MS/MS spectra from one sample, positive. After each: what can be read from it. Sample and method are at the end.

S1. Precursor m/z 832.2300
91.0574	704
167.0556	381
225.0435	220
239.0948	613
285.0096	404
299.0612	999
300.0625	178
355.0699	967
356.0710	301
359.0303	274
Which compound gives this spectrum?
Likely siloxane background ion. Observed at 715 s.

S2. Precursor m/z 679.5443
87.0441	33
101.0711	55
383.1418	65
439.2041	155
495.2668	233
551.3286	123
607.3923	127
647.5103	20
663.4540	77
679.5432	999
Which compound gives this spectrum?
No confident match or formula. Observed at 719 s.

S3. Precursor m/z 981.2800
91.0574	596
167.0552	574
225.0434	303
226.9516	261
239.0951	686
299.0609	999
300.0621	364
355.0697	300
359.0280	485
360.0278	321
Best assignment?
Likely siloxane background ion. Observed at 746 s.

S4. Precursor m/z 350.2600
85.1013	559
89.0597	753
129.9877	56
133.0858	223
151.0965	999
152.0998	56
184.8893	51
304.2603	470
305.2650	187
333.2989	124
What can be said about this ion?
No confident match or formula. Observed at 651 s.

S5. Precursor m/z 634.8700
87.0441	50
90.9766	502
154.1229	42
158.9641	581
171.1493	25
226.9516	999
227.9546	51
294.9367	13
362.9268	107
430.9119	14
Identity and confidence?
Likely inorganic or metal-containing ion. Observed at 648 s.

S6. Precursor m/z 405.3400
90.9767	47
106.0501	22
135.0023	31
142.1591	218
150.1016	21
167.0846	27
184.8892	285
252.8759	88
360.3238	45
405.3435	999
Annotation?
Not annotated. Observed at 682 s.

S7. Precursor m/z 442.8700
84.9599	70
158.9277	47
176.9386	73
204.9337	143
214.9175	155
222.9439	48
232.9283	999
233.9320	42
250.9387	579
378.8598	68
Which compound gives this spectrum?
Likely inorganic or metal-containing ion. Observed at 786 s.

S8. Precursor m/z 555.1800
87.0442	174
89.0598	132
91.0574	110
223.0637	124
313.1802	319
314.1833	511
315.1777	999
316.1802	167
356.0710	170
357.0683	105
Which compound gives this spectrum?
Ion formula probably C20H35N4O10S2+. This spectrum alone may not be enough to confirm it. Observed at 672 s.
Peak assignments: 87.0442 C4H7O2+; 89.0598 C4H9O2+; 91.0574 C4H11S+; 313.1802 C12H29N2O5S+; 315.1777 C11H27N2O8+; 357.0683 C12H21O8S2+

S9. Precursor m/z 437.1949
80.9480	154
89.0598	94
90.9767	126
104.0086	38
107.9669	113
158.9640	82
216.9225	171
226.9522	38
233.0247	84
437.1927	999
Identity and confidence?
Unknown. Observed at 739 s.

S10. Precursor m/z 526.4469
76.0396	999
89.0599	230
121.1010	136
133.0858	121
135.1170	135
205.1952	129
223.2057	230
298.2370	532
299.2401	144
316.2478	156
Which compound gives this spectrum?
Likely formula C31H59NO5 ([M+H]+, ion C31H60NO5+). Class: Carboxylic acids and derivatives. Observed at 686 s.
Peak assignments: 76.0396 C2H6NO2+; 121.1010 C9H13+; 135.1170 C10H15+; 205.1952 C15H25+; 223.2057 C15H27O+; 298.2370 C17H32NO3+; 316.2478 C17H34NO4+
Candidates for C31H59NO5 [M+H]+, with the chance of each: 2-(8-tetradecanoyloxypentadecanoylamino)acetic acid, CCCCCCCCCCCCCC(=O)OC(CCCCCCC)CCCCCCC(=O)NCC(=O)O 0.07; CC(C)CCCCCCCCCCC(=O)OC(CCCCCCCCCC(C)C)CC(=O)NCC(=O)O (in silico) 0.03; not listed 0.90

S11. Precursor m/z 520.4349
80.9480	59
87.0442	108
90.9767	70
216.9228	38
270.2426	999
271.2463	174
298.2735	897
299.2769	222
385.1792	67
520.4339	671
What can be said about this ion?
Formula candidates: C32H58NO4+, score 0.44. Observed at 677 s.

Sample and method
Acquired on: Q Exactive
Run type: blank
Method: positive mode
Dataset: Marine DOM Hawaii K-Bay Survey
